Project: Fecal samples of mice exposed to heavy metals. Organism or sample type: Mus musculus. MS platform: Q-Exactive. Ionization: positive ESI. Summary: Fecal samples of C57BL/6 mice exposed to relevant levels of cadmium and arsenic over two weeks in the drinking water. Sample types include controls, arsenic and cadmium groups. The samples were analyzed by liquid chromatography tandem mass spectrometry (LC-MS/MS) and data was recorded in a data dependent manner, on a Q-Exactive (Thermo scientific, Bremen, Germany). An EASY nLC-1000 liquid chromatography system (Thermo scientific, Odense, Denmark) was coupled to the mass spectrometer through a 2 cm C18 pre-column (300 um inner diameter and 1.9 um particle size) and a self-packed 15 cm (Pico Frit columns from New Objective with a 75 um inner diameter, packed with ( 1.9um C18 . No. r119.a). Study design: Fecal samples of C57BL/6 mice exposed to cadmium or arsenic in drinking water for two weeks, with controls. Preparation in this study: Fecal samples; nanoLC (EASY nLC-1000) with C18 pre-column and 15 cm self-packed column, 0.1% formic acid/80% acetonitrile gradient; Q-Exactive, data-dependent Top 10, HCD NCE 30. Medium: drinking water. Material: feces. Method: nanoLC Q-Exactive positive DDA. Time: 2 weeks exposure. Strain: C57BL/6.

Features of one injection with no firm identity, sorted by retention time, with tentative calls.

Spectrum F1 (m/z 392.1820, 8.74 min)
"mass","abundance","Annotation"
"70.066","100","C4H8N+"
"72.082","22","C4H10N+"
"84.081","39","C5H10N+"
"86.097","44","C5H12N+"
"110.072","18","C5H8N3+"
"116.071","40","C5H10NO2+"
"120.081","22","C8H10N+"
"129.103","19","C6H13N2O+"
"130.087","17","C6H12NO2+"
"136.076","18","C8H10NO+"
"149.024","29","C8H5O3+"
"183.150","35","C10H19N2O+"
"217.134","13","C13H17N2O+"
"245.113","68","C10H17N2O5+"
Annotation: C19H26N3O6+; most likely C19H25N3O6 as [M+H]+. No structure assigned.
Ranked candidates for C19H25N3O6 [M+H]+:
- Pro-Phe-Glu, O=C(O)CCC(NC(=O)C(Cc1ccccc1)NC(=O)C1CCCN1)C(=O)O 9%
- Pro-Glu-Phe, O=C(O)CCC(NC(=O)C1CCCN1)C(=O)NC(Cc1ccccc1)C(=O)O 9%
- COC(=O)C(CC(=O)O)NC(=O)C1CCCN1C(=O)C(N)Cc1ccccc1 (in silico) 3%
- other 79%

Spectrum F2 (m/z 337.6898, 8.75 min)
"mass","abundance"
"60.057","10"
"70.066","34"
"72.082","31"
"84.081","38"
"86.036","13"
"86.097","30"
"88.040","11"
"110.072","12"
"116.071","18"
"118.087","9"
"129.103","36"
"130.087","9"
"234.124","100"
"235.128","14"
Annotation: Fragments with one fitting formula: 118.087 C5H12NO2+, 116.071 C5H10NO2+, 88.040 C3H6NO2+, 86.097 C5H12N+, 84.081 C5H10N+, 72.082 C4H10N+, 70.066 C4H8N+. Possible markers: 86.097 (leucine or isoleucine immonium), 84.081 (lysine or pipecolate immonium), 70.066 (proline immonium). No formula scored well. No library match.

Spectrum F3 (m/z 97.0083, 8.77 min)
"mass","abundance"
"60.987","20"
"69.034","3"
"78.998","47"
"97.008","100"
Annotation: Neutral losses: H2O to 78.998, 2 H2O to 60.987. No formula scored well. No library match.

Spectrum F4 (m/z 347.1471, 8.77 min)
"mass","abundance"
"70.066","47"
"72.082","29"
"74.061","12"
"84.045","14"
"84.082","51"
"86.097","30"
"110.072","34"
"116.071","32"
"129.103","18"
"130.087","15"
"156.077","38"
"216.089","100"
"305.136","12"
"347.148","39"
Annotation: Fragments with one fitting formula: 156.077 C6H10N3O2+, 116.071 C5H10NO2+, 86.097 C5H12N+, 84.082 C5H10N+, 84.045 C4H6NO+, 74.061 C3H8NO+, 72.082 C4H10N+, 70.066 C4H8N+. Possible markers: 86.097 (leucine or isoleucine immonium), 84.082 (lysine or pipecolate immonium), 70.066 (proline immonium). Ranked ion formulas (unconfirmed): C15H19N6O4+, score 0.11. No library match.

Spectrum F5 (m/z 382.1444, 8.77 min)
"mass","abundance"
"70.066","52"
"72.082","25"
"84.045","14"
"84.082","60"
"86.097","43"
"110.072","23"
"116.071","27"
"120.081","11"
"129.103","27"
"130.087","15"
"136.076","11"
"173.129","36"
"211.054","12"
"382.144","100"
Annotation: Fragments with one fitting formula: 120.081 C8H10N+, 116.071 C5H10NO2+, 86.097 C5H12N+, 84.082 C5H10N+, 84.045 C4H6NO+, 72.082 C4H10N+, 70.066 C4H8N+. Possible markers: 120.081 (phenylalanine immonium), 86.097 (leucine or isoleucine immonium), 84.082 (lysine or pipecolate immonium). Ranked ion formulas (unconfirmed): C17H24N3O5S+, score 0.12. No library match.

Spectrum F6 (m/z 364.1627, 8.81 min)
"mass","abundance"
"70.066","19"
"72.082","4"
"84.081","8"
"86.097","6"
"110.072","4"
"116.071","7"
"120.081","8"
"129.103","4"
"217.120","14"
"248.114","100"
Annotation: Fragments with one fitting formula: 120.081 C8H10N+, 116.071 C5H10NO2+, 86.097 C5H12N+, 84.081 C5H10N+, 70.066 C4H8N+. Possible markers: 70.066 (proline immonium). No formula scored well. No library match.

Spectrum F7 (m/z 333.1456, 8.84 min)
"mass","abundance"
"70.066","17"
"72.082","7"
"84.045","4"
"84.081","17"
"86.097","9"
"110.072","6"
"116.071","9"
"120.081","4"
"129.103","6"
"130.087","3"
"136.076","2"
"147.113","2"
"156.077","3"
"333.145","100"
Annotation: Fragments with one fitting formula: 156.077 C6H10N3O2+, 147.113 C6H15N2O2+, 120.081 C8H10N+, 116.071 C5H10NO2+, 86.097 C5H12N+, 84.081 C5H10N+, 84.045 C4H6NO+, 72.082 C4H10N+, 70.066 C4H8N+. Possible markers: 120.081 (phenylalanine immonium), 86.097 (leucine or isoleucine immonium), 84.081 (lysine or pipecolate immonium). Ranked ion formulas (unconfirmed): C14H23N4NaO2P+, score 0.09. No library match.

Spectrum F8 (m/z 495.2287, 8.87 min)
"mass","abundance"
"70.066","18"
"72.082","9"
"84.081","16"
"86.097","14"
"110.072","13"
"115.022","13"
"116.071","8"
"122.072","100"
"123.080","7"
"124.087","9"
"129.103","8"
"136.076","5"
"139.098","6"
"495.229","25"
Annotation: Fragments with one fitting formula: 139.098 C6H11N4+, 124.087 C6H10N3+, 122.072 C6H8N3+, 116.071 C5H10NO2+, 86.097 C5H12N+, 84.081 C5H10N+, 72.082 C4H10N+, 70.066 C4H8N+. Possible markers: 84.081 (lysine or pipecolate immonium), 70.066 (proline immonium). No formula scored well. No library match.
